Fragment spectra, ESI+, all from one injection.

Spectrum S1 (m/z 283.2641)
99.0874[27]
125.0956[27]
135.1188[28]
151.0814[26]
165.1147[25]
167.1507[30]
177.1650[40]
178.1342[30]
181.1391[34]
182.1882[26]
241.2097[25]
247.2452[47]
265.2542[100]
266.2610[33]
Ion formula probably C18H35O2+. Retention time: 7.9 min.

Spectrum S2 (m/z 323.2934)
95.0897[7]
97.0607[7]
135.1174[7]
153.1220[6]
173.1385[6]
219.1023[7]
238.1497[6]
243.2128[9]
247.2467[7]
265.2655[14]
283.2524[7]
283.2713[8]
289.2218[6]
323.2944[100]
Ion formula probably C21H39O2+. Another ion of the same compound would help confirm this. Retention time: 8.0 min.

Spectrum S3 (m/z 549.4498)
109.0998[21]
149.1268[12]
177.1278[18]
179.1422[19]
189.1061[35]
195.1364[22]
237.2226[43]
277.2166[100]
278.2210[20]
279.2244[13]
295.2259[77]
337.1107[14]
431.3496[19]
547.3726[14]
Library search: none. No confident formula. Small ions: 149.1268 C6H17N2O2+. Retention time: 8.0 min.

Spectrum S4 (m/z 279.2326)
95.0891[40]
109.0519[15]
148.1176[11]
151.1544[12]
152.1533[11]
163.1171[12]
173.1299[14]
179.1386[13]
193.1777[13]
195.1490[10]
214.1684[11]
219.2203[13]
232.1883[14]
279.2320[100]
Ion formula probably C18H31O2+. This scan alone may not settle the call. Some main peaks are unassigned, so the spectrum may be mixed. Retention time: 8.0 min.

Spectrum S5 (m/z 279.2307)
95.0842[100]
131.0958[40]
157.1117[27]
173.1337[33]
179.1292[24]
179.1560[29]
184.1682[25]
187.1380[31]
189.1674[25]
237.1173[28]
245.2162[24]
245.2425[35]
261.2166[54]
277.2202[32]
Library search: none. No confident formula. Precursor loses H2S to 245.2425. Retention time: 8.1 min.

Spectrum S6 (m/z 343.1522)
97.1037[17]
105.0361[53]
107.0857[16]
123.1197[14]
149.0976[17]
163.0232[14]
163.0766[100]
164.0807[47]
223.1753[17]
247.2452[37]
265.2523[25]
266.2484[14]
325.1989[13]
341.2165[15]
Tentatively Di(propylene glycol) dibenzoate, CC(COCC(C)OC(=O)c1ccccc1)OC(=O)c1ccccc1 or a related isomer (C20H22O5, [M+H]+). Some main peaks are unassigned, so the spectrum may be mixed. Retention time: 8.1 min.

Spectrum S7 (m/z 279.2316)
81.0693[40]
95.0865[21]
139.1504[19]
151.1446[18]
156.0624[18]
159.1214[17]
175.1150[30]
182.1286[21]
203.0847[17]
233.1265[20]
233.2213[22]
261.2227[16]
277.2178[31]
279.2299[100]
Ion formula probably C18H31O2+. Retention time: 8.1 min.

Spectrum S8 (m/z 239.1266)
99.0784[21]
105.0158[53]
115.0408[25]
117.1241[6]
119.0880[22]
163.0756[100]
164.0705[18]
Ion C13H19O4+, likely [M+H]+ of C13H18O4; structure open. Class: Benzene and substituted derivatives. This scan alone may not settle the call. Estimated probability 0.93. Retention time: 8.1 min.
Peaks: m/z 115.0408 C5H7O3+ | m/z 163.0756 C10H11O2+
Possible structures for C13H18O4 [M+H]+ (probability): 1-(2-hydroxypropoxy)propan-2-yl benzoate, CC(O)COCC(C)OC(=O)c1ccccc1 0.30 | 3-(3-hydroxypropoxy)propyl benzoate, O=C(OCCCOCCCO)c1ccccc1 0.11 | 2-(2-hydroxypropoxy)propyl benzoate, CC(O)COC(C)COC(=O)c1ccccc1 0.05 | 1-(1-hydroxypropan-2-yloxy)propan-2-yl benzoate, CC(CO)OCC(C)OC(=O)c1ccccc1 0.05 | 2-(1-hydroxypropan-2-yloxy)propyl benzoate, CC(CO)OC(C)COC(=O)c1ccccc1 0.03 | something else 0.46

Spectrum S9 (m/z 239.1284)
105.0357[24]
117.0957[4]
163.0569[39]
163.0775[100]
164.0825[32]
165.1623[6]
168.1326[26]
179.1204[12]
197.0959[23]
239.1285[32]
Ion formula probably C13H19O4+. This scan alone may not settle the call. Some main peaks are unassigned, so the spectrum may be mixed. Retention time: 8.1 min.

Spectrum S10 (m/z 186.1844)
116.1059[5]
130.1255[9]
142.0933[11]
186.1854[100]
Ion C11H24NO+, likely [M+H]+ of C11H23NO; structure open. Retention time: 8.1 min.

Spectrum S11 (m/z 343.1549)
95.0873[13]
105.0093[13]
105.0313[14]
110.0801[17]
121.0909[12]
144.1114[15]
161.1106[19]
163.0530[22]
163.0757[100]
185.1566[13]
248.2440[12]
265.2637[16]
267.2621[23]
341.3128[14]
The ion is C20H23O5+. This scan alone may not settle the call. Some main peaks are unassigned, so the spectrum may be mixed. Retention time: 8.1 min.

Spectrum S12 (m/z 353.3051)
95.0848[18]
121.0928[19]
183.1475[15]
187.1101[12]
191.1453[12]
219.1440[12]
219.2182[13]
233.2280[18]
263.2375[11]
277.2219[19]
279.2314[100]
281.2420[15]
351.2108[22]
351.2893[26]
Ion formula probably C22H41O3+. This scan alone may not settle the call. Estimated probability 0.76. Retention time: 8.2 min.
Peaks: m/z 95.0848 C7H11+ | m/z 191.1453 C13H19O+ | m/z 233.2280 C17H29+ | m/z 263.2375 C18H31O+ | m/z 279.2314 C18H31O2+
Possible structures for C22H40O3 [M+H]+ (probability): tert-butyl 9-oxooctadec-10-enoate, CCCCCCCC=CC(=O)CCCCCCCC(=O)OC(C)(C)C 0.10 | something else 0.90

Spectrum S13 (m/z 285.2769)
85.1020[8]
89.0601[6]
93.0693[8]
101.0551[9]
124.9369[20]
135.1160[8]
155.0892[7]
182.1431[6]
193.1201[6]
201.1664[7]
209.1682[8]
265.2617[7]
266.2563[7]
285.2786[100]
The ion is C18H37O2+. This scan alone may not settle the call. Retention time: 8.2 min.

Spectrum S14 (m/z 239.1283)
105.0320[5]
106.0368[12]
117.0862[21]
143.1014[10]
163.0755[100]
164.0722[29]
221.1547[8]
Ion C13H19O4+, likely [M+H]+ of C13H18O4; structure open. This scan alone may not settle the call. Estimated probability 0.84. Retention time: 8.2 min.
Peaks: m/z 105.0320 C7H5O+ | m/z 163.0755 C10H11O2+
Possible structures for C13H18O4 [M+H]+ (probability): 1-(2-hydroxypropoxy)propan-2-yl benzoate, CC(O)COCC(C)OC(=O)c1ccccc1 0.29 | 1-(1-hydroxypropan-2-yloxy)propan-2-yl benzoate, CC(CO)OCC(C)OC(=O)c1ccccc1 0.06 | something else 0.65

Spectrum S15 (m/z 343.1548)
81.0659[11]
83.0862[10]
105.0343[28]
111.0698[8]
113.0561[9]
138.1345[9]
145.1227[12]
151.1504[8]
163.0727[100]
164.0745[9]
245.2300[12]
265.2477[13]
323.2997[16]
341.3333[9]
Ion formula probably C20H23O5+. Some main peaks are unassigned, so the spectrum may be mixed. Retention time: 8.2 min.

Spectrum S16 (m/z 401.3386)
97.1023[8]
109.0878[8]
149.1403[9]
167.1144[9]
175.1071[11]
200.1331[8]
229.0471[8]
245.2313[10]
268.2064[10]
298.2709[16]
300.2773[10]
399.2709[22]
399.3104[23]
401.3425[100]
Ion formula probably C27H45O2+. This scan alone may not settle the call. Retention time: 8.2 min.

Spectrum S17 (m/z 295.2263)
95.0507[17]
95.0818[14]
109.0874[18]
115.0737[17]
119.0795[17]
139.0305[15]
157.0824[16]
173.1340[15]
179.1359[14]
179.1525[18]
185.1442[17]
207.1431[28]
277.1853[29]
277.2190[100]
Ion formula probably C18H31O3+. Some main peaks are unassigned, so the spectrum may be mixed. Retention time: 8.2 min.

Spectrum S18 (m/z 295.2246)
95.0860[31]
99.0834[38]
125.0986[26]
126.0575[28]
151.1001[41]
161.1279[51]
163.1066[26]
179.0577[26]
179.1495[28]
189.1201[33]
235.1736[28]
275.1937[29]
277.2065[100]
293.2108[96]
Ion formula probably C18H31O3+. This scan alone may not settle the call. Some main peaks are unassigned, so the spectrum may be mixed. Retention time: 8.2 min.

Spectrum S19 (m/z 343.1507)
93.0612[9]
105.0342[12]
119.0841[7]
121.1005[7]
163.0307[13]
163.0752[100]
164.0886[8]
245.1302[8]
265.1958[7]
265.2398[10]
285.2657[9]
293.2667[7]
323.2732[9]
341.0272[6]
Likely Di(propylene glycol) dibenzoate, CC(COCC(C)OC(=O)c1ccccc1)OC(=O)c1ccccc1 or a close isomer (C20H22O5, [M+H]+). Estimated probability 0.74. Retention time: 8.2 min.
Peaks: m/z 105.0342 C7H5O+ | m/z 119.0841 C9H11+ | m/z 121.1005 C9H13+ | m/z 163.0752 C10H11O2+ | m/z 245.1302 C19H17+
Possible structures for C20H22O5 [M+H]+ (probability): Di(propylene glycol) dibenzoate, CC(COCC(C)OC(=O)c1ccccc1)OC(=O)c1ccccc1 0.43 | 2-(2-benzoyloxypropoxy)propyl benzoate, CC(COC(=O)c1ccccc1)OCC(C)OC(=O)c1ccccc1 0.03 | something else 0.54

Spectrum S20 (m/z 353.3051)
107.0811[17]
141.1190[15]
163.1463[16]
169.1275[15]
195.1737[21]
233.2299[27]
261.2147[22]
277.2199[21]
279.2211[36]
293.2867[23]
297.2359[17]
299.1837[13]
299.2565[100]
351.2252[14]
Ion formula probably C22H41O3+. This scan alone may not settle the call. Some main peaks are unassigned, so the spectrum may be mixed. Retention time: 8.2 min.

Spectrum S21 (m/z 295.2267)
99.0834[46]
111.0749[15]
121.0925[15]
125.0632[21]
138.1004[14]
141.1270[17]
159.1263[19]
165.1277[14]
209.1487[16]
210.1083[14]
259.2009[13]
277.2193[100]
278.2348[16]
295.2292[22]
Ion C18H31O3+, likely [M+H]+ of C18H30O3; structure open. Retention time: 8.3 min.

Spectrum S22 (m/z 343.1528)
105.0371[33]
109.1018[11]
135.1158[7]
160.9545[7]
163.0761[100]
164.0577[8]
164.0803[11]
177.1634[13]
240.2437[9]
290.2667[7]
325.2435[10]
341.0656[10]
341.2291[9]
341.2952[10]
[M+H]+ of C20H22O5, probably Di(propylene glycol) dibenzoate, CC(COCC(C)OC(=O)c1ccccc1)OC(=O)c1ccccc1. Estimated probability 0.75. Retention time: 8.3 min.
Peaks: m/z 109.1018 C8H13+ | m/z 135.1158 C10H15+ | m/z 163.0761 C10H11O2+ (piece *CC(C)OC(=O)c1ccccc1)
Possible structures for C20H22O5 [M+H]+ (probability): Di(propylene glycol) dibenzoate, CC(COCC(C)OC(=O)c1ccccc1)OC(=O)c1ccccc1 0.75 | 3-(3-benzoyloxypropoxy)propyl benzoate, O=C(OCCCOCCCOC(=O)c1ccccc1)c1ccccc1 0.07 | 2-(2-benzoyloxypropoxy)propyl benzoate, CC(COC(=O)c1ccccc1)OCC(C)OC(=O)c1ccccc1 0.07 | something else 0.11

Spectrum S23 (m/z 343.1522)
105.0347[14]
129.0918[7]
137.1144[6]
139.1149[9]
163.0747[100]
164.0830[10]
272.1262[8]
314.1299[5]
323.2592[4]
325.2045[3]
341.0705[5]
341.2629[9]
[M+H]+ of C20H22O5; best candidate, uncertain: Di(propylene glycol) dibenzoate, CC(COCC(C)OC(=O)c1ccccc1)OC(=O)c1ccccc1. Estimated probability 0.59. Retention time: 8.3 min.
Peaks: m/z 105.0347 C7H5O+ | m/z 129.0918 C7H13O2+ | m/z 163.0747 C10H11O2+
Possible structures for C20H22O5 [M+H]+ (probability): Di(propylene glycol) dibenzoate, CC(COCC(C)OC(=O)c1ccccc1)OC(=O)c1ccccc1 0.59 | 2-(2-benzoyloxypropoxy)propyl benzoate, CC(COC(=O)c1ccccc1)OCC(C)OC(=O)c1ccccc1 0.11 | 3-(3-benzoyloxypropoxy)propyl benzoate, O=C(OCCCOCCCOC(=O)c1ccccc1)c1ccccc1 0.10 | 2-(1-benzoyloxypropan-2-yloxy)propyl benzoate, CC(COC(=O)c1ccccc1)OC(C)COC(=O)c1ccccc1 0.09 | something else 0.11

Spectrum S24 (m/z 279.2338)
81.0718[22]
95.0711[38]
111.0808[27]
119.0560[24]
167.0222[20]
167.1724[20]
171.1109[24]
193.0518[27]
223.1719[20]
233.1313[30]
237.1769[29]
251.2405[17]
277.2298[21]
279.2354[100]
Ion formula probably C18H31O2+. This scan alone may not settle the call. Some main peaks are unassigned, so the spectrum may be mixed. Retention time: 8.3 min.

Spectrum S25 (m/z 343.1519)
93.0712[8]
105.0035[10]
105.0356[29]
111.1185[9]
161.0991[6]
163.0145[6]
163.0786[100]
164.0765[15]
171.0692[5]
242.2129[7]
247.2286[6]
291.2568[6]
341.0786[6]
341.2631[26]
The ion is C20H23O5+. This scan alone may not settle the call. Some main peaks are unassigned, so the spectrum may be mixed. Retention time: 8.4 min.

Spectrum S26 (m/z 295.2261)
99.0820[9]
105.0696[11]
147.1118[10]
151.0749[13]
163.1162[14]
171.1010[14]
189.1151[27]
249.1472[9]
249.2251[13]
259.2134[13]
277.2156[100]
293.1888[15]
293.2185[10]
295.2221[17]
Ion C18H31O3+, likely [M+H]+ of C18H30O3; structure open. Estimated probability 0.71. Retention time: 8.5 min.
Peaks: m/z 99.0820 C6H11O+ | m/z 105.0696 C8H9+ | m/z 151.0749 C9H11O2+ | m/z 171.1010 C9H15O3+ | m/z 277.2156 C18H29O2+

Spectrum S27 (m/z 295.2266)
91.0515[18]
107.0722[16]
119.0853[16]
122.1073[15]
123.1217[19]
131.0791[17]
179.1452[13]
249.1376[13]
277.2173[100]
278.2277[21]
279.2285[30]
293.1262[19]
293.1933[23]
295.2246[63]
The ion is C18H31O3+. Retention time: 8.6 min.

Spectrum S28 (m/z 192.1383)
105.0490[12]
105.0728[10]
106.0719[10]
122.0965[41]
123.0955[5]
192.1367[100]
Ion C12H18NO+, likely [M+H]+ of C12H17NO; structure open. This scan alone may not settle the call. Estimated probability 0.93. Retention time: 8.6 min.
Peaks: m/z 122.0965 C8H12N+ | m/z 192.1367 C12H18NO+ precursor
Possible structures for C12H17NO [M+H]+ (probability): N-Phenethylisobutyramide, CC(C)C(=O)NCCc1ccccc1 0.22 | C4 0 N-Acyl 2-phenylethylamine, CCCC(=O)NCCc1ccccc1 0.12 | something else 0.66

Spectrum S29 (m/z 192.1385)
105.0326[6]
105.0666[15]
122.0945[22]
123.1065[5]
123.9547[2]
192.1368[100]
The ion is C12H18NO+. This scan alone may not settle the call. Retention time: 8.7 min.

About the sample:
Organism or sample type: Homo sapiens
Acquired on: maXis
Clinical group: deceased
Extract: 80% methanol
Treatment: decomposition of donor body outdoors
Method: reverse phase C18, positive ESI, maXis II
Material: skin swab
Data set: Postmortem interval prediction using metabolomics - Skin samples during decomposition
